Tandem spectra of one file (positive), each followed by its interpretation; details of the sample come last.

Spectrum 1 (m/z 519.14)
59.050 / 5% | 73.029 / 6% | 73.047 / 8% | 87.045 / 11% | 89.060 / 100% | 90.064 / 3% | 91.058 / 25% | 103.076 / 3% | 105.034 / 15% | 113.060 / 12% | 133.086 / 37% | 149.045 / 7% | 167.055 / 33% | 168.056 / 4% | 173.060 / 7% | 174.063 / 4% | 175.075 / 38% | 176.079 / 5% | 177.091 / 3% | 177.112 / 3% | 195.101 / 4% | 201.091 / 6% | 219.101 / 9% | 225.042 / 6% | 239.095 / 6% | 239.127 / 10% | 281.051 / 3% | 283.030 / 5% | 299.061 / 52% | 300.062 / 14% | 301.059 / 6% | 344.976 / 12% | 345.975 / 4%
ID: Reads as siloxane background ion. A better scan would help confirm this. It comes off at 431 s.

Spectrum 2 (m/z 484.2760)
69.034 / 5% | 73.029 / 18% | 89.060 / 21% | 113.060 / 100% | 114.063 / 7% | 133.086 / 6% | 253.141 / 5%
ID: Small ions: 133.086 C6H13O3+, 113.060 C6H9O2+, 89.060 C4H9O2+, 73.029 C3H5O2+. Possible markers: 89.060 (polyethylene glycol unit). Formula: undetermined. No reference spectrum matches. It comes off at 430 s.

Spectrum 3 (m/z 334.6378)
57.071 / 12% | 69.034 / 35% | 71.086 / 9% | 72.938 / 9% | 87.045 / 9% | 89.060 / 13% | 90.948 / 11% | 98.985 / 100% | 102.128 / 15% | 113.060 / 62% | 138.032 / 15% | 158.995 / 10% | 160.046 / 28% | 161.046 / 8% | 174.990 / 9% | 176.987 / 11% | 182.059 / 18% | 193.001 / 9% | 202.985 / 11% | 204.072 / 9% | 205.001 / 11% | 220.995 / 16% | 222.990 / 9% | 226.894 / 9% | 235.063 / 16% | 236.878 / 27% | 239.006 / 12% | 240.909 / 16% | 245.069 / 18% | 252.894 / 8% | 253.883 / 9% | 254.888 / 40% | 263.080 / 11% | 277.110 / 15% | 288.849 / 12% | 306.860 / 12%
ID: Small ions: 113.060 C6H9O2+, 102.128 C6H16N+, 89.060 C4H9O2+, 87.045 C4H7O2+, 71.086 C5H11+, 69.034 C4H5O+, 57.071 C4H9+. Formula: undetermined. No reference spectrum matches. It comes off at 426 s.

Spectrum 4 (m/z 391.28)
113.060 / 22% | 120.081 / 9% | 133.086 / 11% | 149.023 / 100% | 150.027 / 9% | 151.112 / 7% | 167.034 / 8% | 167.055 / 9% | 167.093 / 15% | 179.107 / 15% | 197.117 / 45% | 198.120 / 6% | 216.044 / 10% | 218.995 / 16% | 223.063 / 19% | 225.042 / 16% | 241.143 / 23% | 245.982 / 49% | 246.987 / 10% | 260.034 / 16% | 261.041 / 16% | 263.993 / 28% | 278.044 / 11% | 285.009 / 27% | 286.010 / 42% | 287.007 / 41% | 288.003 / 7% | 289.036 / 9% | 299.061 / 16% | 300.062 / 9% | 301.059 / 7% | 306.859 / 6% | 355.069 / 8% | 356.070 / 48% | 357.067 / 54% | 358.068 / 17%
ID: Small ions: 120.081 C8H10N+, 113.060 C6H9O2+. Formula: undetermined. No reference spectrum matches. It comes off at 430 s.

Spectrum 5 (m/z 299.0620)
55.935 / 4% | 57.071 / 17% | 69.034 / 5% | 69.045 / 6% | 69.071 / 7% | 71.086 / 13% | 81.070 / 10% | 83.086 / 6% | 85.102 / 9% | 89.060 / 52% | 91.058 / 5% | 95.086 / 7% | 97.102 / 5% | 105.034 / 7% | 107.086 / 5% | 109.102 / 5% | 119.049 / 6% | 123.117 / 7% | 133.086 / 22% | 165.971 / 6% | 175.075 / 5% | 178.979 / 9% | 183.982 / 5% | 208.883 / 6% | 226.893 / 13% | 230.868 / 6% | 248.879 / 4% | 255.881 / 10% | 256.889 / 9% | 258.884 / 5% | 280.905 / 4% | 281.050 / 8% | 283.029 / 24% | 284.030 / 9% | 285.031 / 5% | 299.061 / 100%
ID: Small ions: 97.102 C7H13+, 95.086 C7H11+, 89.060 C4H9O2+, 85.102 C6H13+, 83.086 C6H11+, 81.070 C6H9+, 71.086 C5H11+, 69.071 C5H9+, 69.045 C3H5N2+, 69.034 C4H5O+, 57.071 C4H9+. Possible markers: 89.060 (polyethylene glycol unit). Formula: undetermined. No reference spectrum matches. It comes off at 426 s.

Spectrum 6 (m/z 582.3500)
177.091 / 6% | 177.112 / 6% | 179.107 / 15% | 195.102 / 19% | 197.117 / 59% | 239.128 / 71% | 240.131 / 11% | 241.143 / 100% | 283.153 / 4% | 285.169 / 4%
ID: Formula: undetermined. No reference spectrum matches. It comes off at 426 s.

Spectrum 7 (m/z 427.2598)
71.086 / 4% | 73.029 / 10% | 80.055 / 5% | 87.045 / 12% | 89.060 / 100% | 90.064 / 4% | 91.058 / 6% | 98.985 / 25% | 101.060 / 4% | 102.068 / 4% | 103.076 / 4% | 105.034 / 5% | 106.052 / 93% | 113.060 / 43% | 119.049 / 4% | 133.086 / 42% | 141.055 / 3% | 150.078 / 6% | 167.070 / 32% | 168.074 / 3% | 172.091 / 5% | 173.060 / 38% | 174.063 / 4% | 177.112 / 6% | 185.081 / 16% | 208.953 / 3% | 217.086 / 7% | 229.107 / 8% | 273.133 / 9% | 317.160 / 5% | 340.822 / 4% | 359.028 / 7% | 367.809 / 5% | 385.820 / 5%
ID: Small ions: 150.078 C6H8N5+, 133.086 C6H13O3+, 113.060 C6H9O2+, 89.060 C4H9O2+, 87.045 C4H7O2+, 73.029 C3H5O2+. Possible markers: 133.086 (polyethylene glycol unit), 89.060 (polyethylene glycol unit). Formula: undetermined. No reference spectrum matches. It comes off at 431 s.

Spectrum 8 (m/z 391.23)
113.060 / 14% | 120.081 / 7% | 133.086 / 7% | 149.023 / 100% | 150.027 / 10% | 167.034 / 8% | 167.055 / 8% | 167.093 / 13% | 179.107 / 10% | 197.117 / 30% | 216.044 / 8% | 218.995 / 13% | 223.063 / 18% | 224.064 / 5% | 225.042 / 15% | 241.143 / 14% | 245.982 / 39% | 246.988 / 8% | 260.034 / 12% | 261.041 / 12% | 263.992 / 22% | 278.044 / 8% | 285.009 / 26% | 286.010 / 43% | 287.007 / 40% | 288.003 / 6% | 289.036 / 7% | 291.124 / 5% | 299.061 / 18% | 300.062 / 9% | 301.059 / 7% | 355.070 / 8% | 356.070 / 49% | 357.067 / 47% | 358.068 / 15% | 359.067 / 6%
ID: Small ions: 120.081 C8H10N+, 113.060 C6H9O2+. Formula: undetermined. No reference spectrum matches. It comes off at 429 s.

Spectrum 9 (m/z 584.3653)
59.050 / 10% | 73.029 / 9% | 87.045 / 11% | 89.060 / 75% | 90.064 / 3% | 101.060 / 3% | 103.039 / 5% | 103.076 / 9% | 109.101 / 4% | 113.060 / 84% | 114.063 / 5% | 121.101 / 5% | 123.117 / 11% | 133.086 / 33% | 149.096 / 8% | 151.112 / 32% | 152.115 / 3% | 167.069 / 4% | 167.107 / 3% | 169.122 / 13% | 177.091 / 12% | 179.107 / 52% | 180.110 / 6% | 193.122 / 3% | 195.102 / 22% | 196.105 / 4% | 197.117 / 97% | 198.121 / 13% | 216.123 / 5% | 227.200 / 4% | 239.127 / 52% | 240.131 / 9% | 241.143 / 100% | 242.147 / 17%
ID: Small ions: 123.117 C9H15+, 113.060 C6H9O2+, 103.076 C5H11O2+, 103.039 C4H7O3+, 89.060 C4H9O2+, 87.045 C4H7O2+, 73.029 C3H5O2+, 59.050 C3H7O+. Possible markers: 89.060 (polyethylene glycol unit). Formula: undetermined. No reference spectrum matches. It comes off at 429 s.

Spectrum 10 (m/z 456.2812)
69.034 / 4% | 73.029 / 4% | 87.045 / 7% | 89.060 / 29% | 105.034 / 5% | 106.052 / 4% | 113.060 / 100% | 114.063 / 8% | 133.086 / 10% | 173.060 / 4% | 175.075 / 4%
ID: Small ions: 113.060 C6H9O2+, 89.060 C4H9O2+, 87.045 C4H7O2+. Possible markers: 89.060 (polyethylene glycol unit). Formula: undetermined. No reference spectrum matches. It comes off at 430 s.

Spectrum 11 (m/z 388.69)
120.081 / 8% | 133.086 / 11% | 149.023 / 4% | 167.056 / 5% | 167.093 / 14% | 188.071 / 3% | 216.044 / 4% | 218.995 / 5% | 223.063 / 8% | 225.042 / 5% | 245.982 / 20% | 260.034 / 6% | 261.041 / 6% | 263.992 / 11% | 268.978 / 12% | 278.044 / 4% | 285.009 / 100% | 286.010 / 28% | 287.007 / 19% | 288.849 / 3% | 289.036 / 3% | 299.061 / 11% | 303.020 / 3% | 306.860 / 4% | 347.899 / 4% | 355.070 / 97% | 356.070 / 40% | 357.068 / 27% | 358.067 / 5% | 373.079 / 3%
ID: Reads as siloxane background ion. It comes off at 426 s.

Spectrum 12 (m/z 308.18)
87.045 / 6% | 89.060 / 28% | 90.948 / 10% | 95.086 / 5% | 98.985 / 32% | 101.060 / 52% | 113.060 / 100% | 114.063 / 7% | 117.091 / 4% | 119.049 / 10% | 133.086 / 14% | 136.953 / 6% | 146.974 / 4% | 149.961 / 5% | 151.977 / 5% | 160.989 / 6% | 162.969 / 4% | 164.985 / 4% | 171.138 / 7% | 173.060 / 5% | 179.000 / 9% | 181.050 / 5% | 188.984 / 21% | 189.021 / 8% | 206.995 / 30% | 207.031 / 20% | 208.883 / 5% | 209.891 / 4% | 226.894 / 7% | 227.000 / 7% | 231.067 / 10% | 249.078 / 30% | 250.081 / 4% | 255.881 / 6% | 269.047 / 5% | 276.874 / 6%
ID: Small ions: 113.060 C6H9O2+, 101.060 C5H9O2+, 89.060 C4H9O2+, 87.045 C4H7O2+. Possible markers: 89.060 (polyethylene glycol unit). Formula: undetermined. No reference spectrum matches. It comes off at 426 s.

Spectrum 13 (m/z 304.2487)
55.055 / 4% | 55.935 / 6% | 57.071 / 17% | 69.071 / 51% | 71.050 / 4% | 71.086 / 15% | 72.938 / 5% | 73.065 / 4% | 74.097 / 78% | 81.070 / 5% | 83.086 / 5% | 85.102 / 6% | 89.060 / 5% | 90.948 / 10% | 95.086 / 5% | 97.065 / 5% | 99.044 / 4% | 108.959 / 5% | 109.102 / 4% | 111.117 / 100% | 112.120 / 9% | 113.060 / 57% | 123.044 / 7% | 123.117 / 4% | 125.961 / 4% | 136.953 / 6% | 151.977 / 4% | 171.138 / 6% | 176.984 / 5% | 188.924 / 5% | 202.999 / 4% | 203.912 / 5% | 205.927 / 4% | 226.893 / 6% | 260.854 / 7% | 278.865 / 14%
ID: Small ions: 111.117 C8H15+, 89.060 C4H9O2+, 85.102 C6H13+, 74.097 C4H12N+, 71.086 C5H11+, 69.071 C5H9+, 57.071 C4H9+. Formula: undetermined. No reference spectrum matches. It comes off at 428 s.

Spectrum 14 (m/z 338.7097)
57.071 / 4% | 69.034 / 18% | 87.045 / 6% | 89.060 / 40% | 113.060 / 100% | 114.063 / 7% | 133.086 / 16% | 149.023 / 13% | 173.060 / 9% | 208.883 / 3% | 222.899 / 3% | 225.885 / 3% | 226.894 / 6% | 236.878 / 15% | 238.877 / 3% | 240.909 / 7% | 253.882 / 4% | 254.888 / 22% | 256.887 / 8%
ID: Small ions: 133.086 C6H13O3+, 113.060 C6H9O2+, 89.060 C4H9O2+, 87.045 C4H7O2+, 69.034 C4H5O+. Possible markers: 133.086 (polyethylene glycol unit), 89.060 (polyethylene glycol unit). Formula: undetermined. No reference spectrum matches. It comes off at 427 s.

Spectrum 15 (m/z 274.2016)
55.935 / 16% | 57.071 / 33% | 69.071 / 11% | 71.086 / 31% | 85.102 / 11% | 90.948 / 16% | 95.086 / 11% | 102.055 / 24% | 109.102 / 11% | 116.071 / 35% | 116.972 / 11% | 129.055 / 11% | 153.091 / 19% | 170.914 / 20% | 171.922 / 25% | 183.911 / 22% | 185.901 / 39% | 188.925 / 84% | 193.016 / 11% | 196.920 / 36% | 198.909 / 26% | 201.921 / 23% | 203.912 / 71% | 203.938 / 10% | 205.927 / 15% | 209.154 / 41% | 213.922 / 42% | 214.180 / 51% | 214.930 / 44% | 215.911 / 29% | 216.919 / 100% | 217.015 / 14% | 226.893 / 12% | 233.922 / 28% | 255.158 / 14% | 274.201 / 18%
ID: Small ions: 129.055 C6H9O3+, 116.071 C5H10NO2+, 109.102 C8H13+, 102.055 C4H8NO2+, 95.086 C7H11+, 85.102 C6H13+, 71.086 C5H11+, 69.071 C5H9+, 57.071 C4H9+. Formula: undetermined. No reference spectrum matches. It comes off at 428 s.

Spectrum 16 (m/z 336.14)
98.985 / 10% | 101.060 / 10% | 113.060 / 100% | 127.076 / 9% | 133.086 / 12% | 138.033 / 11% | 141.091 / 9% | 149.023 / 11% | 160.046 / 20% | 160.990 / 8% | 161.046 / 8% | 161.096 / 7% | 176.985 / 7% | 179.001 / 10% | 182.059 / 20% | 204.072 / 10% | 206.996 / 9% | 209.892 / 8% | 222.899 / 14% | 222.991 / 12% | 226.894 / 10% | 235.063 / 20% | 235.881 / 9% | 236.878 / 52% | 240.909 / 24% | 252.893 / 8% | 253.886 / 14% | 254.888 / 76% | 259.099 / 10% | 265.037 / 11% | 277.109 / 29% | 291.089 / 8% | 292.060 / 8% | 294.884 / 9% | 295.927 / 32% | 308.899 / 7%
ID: Small ions: 127.076 C7H11O2+, 113.060 C6H9O2+, 101.060 C5H9O2+. Formula: undetermined. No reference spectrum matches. It comes off at 426 s.

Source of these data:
Species: Theonella swinhoei
Acquired on: Q Exactive
Study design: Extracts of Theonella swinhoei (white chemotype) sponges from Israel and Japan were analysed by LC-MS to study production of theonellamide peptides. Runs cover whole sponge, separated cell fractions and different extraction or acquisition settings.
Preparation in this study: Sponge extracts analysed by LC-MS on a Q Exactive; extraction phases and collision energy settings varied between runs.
Dataset: Theonella swinhoei (white chemotype)
Repository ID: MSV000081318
